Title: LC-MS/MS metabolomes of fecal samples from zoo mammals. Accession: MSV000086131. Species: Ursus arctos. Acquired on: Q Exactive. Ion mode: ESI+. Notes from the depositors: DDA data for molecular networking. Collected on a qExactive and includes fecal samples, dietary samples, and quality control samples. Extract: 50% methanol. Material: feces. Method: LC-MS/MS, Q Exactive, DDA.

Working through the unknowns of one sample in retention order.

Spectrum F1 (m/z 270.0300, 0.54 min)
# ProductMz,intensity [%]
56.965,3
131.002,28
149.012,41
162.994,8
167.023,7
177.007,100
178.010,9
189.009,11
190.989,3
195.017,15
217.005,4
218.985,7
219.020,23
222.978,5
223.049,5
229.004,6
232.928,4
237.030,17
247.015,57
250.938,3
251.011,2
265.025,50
Reads as metal adduct ion.

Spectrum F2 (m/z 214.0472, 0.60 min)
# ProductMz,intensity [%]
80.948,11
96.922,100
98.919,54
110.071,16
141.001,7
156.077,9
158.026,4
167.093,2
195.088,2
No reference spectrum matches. No formula scored well. Fragments with one fitting formula: 110.071 C5H8N3+.

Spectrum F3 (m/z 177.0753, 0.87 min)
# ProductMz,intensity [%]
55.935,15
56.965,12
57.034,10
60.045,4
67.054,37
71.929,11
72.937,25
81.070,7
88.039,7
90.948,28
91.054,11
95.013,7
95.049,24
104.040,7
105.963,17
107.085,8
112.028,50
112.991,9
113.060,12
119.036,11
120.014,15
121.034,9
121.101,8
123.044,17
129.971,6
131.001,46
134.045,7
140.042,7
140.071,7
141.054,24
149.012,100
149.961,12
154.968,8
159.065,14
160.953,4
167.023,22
Likely formula C7H12O5 ([M+H]+, ion C7H13O5+). Much of the strong signal is not assigned to this ion.

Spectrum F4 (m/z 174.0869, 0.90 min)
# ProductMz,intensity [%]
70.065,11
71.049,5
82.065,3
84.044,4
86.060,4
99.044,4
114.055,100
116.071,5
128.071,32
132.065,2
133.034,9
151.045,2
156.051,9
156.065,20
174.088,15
Likely formula C6H11N3O3 ([M+H]+, ion C6H12N3O3+).
Fragment ions: m/z 70.065 C4H8N+; m/z 71.049 C4H7O+; m/z 99.044 C5H7O2+ loss of CH5N3O; m/z 114.055 C5H8NO2+ loss of CH4N2O; m/z 116.071 C5H10NO2+ loss of CH2N2O; m/z 174.088 C6H12N3O3+ (precursor)
Structure candidates for C6H11N3O3 [M+H]+, most likely first: 34% 2-oxoarginine, N=C(N)NCCCC(=O)C(=O)O; 66% something else

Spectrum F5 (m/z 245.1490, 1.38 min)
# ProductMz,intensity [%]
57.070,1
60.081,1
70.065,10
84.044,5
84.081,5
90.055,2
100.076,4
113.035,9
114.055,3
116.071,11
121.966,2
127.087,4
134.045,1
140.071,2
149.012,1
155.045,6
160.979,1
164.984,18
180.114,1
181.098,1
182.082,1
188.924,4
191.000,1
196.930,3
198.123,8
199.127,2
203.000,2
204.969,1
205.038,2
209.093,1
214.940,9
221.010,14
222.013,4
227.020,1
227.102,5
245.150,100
Tentative composition C11H21N2O4+. This scan alone may not settle the call.

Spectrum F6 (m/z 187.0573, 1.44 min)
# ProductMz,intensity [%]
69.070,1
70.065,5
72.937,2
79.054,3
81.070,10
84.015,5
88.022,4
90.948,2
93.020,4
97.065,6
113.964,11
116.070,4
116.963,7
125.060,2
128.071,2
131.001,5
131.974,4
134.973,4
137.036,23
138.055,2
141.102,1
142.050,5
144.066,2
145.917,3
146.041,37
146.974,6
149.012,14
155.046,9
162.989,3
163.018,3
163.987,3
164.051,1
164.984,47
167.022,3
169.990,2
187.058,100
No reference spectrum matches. No formula scored well. Fragments with one fitting formula: 142.050 C6H8NO3+.

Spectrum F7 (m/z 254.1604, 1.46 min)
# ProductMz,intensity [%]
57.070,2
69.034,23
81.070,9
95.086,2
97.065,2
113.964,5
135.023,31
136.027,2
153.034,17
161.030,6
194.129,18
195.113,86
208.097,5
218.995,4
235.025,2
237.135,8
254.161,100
Tentatively Verpacamide A, NC(N)=NCCCC1NC(=O)C2CCCN2C1=O or a related isomer (C11H19N5O2, [M+H]+).
Fragment ions: m/z 69.034 C4H5O+; m/z 81.070 C6H9+; m/z 194.129 C10H16N3O+ loss of CH4N2O; m/z 195.113 C10H15N2O2+ loss of CH5N3; m/z 237.135 C11H17N4O2+ loss of NH3; m/z 254.161 C11H20N5O2+ (precursor)
Structure candidates for C11H19N5O2 [M+H]+, most likely first: 53% Verpacamide A, NC(N)=NCCCC1NC(=O)C2CCCN2C1=O; 47% something else

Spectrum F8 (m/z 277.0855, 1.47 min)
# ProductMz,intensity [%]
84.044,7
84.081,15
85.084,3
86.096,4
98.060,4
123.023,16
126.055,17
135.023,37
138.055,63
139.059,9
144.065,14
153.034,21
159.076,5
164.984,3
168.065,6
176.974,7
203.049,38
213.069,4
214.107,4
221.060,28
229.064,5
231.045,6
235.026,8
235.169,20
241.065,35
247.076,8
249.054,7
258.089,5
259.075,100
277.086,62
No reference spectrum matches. No formula scored well. Precursor loses H2O to 259.075, 2 H2O to 241.065. Fragments with one fitting formula: 168.065 C8H10NO3+, 144.065 C6H10NO3+, 138.055 C7H8NO2+, 126.055 C6H8NO2+, 84.081 C5H10N+, 84.044 C4H6NO+.

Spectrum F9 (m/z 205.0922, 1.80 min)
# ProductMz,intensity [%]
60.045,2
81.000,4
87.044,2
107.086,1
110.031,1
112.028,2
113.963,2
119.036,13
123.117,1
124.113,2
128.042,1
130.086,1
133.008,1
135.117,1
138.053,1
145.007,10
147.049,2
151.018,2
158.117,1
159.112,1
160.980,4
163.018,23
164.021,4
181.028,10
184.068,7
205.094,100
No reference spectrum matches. No formula scored well. Fragments with one fitting formula: 60.045 C2H6NO+.

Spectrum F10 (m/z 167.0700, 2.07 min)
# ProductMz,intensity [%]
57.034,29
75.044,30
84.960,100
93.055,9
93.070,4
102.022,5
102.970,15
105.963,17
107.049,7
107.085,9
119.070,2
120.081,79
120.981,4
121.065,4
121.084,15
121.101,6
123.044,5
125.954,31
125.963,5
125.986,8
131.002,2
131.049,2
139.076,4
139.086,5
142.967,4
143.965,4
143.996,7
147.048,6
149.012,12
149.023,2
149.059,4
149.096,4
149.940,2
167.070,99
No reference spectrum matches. No formula scored well. Fragments with one fitting formula: 123.044 C7H7O2+, 107.085 C8H11+, 107.049 C7H7O+, 75.044 C3H7O2+, 57.034 C3H5O+.

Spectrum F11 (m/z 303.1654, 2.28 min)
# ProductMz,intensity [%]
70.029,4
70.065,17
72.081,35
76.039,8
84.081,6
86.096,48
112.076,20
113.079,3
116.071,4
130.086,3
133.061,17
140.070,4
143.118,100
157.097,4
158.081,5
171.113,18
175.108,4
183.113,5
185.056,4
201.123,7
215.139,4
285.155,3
Likely formula C12H22N4O5 ([M+H]+, ion C12H23N4O5+). This scan alone may not settle the call.
Fragment ions: m/z 70.065 C4H8N+; m/z 72.081 C4H10N+; m/z 76.039 C2H6NO2+; m/z 84.081 C5H10N+; m/z 86.096 C5H12N+; m/z 112.076 C6H10NO+; m/z 133.061 C4H9N2O3+; m/z 140.070 C7H10NO2+; m/z 143.118 C7H15N2O+; m/z 158.081 C7H12NO3+; m/z 171.113 C8H15N2O2+; m/z 183.113 C9H15N2O2+; m/z 201.123 C9H17N2O3+; m/z 215.139 C10H19N2O3+ loss of C2H4N2O2

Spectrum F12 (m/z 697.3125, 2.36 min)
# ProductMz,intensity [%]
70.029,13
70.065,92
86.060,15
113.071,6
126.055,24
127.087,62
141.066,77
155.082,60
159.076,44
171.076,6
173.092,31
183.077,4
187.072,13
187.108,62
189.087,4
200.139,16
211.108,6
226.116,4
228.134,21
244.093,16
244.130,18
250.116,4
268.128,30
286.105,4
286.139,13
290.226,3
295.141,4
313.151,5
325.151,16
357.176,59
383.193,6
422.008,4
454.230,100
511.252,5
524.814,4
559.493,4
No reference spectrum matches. No formula scored well. Fragments with one fitting formula: 173.092 C7H13N2O3+, 171.076 C7H11N2O3+, 159.076 C6H11N2O3+, 155.082 C7H11N2O2+, 141.066 C6H9N2O2+, 127.087 C6H11N2O+, 126.055 C6H8NO2+, 113.071 C5H9N2O+, 86.060 C4H8NO+, 70.065 C4H8N+, 70.029 C3H4NO+.

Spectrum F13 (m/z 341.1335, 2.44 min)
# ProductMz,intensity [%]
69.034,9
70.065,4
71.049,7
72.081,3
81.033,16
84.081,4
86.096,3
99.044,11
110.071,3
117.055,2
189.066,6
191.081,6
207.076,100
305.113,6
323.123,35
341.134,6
Tentative composition C15H21N2O7+.
Fragment ions: m/z 69.034 C4H5O+; m/z 70.065 C4H8N+; m/z 71.049 C4H7O+; m/z 81.033 C5H5O+; m/z 99.044 C5H7O2+; m/z 189.066 C10H9N2O2+; m/z 191.081 C10H11N2O2+; m/z 207.076 C10H11N2O3+; m/z 305.113 C15H17N2O5+ loss of 2 H2O; m/z 323.123 C15H19N2O6+ loss of H2O; m/z 341.134 C15H21N2O7+ (precursor)
Structure candidates for C15H20N2O7 [M+H]+, most likely first: 12% Cc1cc2[nH]c(=O)c(=O)n(CC(O)C(O)C(O)CO)c2cc1CO (in silico); 88% something else

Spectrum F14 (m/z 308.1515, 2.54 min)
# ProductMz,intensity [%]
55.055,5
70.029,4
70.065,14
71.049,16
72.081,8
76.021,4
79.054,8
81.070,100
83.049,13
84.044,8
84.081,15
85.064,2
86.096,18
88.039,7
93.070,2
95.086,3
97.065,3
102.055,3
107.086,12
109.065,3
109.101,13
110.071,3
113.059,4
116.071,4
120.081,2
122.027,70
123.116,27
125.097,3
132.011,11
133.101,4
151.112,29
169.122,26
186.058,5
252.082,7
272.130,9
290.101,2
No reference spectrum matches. Candidate ion formulas, none certain: C13H26NO5S+ (94% of fragment height). Top candidate: [M+H]+ of C13H25NO5S. If C13H26NO5S+: fragment formulas: 272.130 C13H22NO3S+, 169.122 C10H17O2+, 151.112 C10H15O+, 132.011 C4H6NO2S+, 123.116 C9H15+, 122.027 C3H8NO2S+, 116.071 C5H10NO2+, 109.101 C8H13+, 107.086 C8H11+, 88.039 C3H6NO2+, 86.096 C5H12N+, 84.081 C5H10N+, 84.044 C4H6NO+, 83.049 C5H7O+, 81.070 C6H9+, 79.054 C6H7+, 76.021 C2H6NS+, 72.081 C4H10N+, 71.049 C4H7O+, 70.065 C4H8N+, 55.055 C4H7+.

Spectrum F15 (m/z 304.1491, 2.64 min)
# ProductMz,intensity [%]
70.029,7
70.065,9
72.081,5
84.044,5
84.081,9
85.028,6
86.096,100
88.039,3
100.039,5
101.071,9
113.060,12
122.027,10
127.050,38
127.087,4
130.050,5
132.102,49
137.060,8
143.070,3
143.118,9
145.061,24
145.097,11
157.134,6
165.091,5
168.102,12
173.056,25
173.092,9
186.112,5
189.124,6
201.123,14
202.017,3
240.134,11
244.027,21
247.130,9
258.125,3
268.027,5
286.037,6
Likely formula C12H21N3O6 ([M+H]+, ion C12H22N3O6+).
Fragment ions: m/z 70.029 C3H4NO+; m/z 70.065 C4H8N+; m/z 72.081 C4H10N+; m/z 84.044 C4H6NO+; m/z 84.081 C5H10N+; m/z 85.028 C4H5O2+; m/z 86.096 C5H12N+; m/z 100.039 C4H6NO2+; m/z 101.071 C4H9N2O+; m/z 113.060 C6H9O2+; m/z 127.050 C5H7N2O2+; m/z 127.087 C6H11N2O+; m/z 130.050 C5H8NO3+; m/z 132.102 C6H14NO2+; m/z 137.060 C8H9O2+; m/z 143.118 C7H15N2O+; m/z 145.061 C5H9N2O3+; m/z 145.097 C6H13N2O2+; m/z 157.134 C8H17N2O+; m/z 165.091 C10H13O2+; m/z 168.102 C9H14NO2+; m/z 173.056 C6H9N2O4+; m/z 173.092 C7H13N2O3+; m/z 186.112 C9H16NO3+; m/z 189.124 C8H17N2O3+; m/z 201.123 C9H17N2O3+; m/z 240.134 C11H18N3O3+ loss of CH2O2 + H2O

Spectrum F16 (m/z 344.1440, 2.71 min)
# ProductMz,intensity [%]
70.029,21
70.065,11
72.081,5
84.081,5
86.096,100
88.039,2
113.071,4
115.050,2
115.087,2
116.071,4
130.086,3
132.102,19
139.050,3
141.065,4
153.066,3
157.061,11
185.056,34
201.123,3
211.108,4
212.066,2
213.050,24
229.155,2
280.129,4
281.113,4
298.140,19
Likely formula C14H21N3O7 ([M+H]+, ion C14H22N3O7+). This scan alone may not settle the call.
Fragment ions: m/z 70.029 C3H4NO+; m/z 70.065 C4H8N+; m/z 72.081 C4H10N+; m/z 84.081 C5H10N+; m/z 86.096 C5H12N+; m/z 113.071 C5H9N2O+; m/z 116.071 C5H10NO2+; m/z 132.102 C6H14NO2+; m/z 141.065 C6H9N2O2+; m/z 157.061 C6H9N2O3+; m/z 185.056 C7H9N2O4+; m/z 211.108 C10H15N2O3+; m/z 213.050 C8H9N2O5+; m/z 280.129 C13H18N3O4+ loss of CH2O2 + H2O; m/z 298.140 C13H20N3O5+ loss of CH2O2
